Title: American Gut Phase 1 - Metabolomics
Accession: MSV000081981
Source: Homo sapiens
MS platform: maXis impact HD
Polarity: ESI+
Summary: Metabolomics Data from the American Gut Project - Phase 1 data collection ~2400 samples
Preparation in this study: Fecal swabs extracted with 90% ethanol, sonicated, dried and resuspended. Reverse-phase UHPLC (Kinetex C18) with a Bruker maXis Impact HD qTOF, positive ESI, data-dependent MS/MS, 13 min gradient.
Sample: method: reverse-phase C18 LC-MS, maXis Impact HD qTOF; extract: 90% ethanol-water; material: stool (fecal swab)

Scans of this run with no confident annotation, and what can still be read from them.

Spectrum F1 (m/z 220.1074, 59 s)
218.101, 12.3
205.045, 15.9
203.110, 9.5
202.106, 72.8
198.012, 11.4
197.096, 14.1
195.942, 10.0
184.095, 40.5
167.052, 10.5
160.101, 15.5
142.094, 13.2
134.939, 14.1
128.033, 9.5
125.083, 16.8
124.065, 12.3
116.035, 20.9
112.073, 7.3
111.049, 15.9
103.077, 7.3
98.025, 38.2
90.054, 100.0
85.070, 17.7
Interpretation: By mass alone: 90.054 C3H8NO2+. No confident formula. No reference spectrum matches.

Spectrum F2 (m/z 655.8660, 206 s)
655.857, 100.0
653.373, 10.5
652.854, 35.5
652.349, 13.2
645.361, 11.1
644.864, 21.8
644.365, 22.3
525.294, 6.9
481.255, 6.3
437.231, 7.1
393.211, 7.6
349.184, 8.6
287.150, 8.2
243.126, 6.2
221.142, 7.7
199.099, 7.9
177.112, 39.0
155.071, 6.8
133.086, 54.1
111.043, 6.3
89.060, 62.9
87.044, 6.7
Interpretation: By mass alone: 89.060 C4H9O2+, 87.044 C4H7O2+. Often a marker: 89.060 (polyethylene glycol unit); isomers are possible. No confident formula. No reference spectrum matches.

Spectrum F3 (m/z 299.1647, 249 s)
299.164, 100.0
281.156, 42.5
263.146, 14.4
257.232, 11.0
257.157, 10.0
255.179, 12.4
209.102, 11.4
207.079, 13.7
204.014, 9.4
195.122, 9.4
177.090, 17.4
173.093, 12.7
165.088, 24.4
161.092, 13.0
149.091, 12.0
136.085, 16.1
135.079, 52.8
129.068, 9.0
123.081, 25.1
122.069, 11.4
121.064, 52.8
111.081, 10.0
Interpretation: Composition C19H23O3+; not identified further.

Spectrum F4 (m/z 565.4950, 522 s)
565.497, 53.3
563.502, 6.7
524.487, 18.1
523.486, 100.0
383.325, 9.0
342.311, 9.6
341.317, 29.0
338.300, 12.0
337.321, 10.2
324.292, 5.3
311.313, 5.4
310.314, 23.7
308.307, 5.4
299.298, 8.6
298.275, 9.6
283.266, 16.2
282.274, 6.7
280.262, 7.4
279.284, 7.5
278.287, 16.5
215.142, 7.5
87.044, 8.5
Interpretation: Precursor loses C2H2O to 523.486. By mass alone: 87.044 C4H7O2+. Ranked ion formulas (unconfirmed): C34H65N2O4+ (score 0.11, explains 41%). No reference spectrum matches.
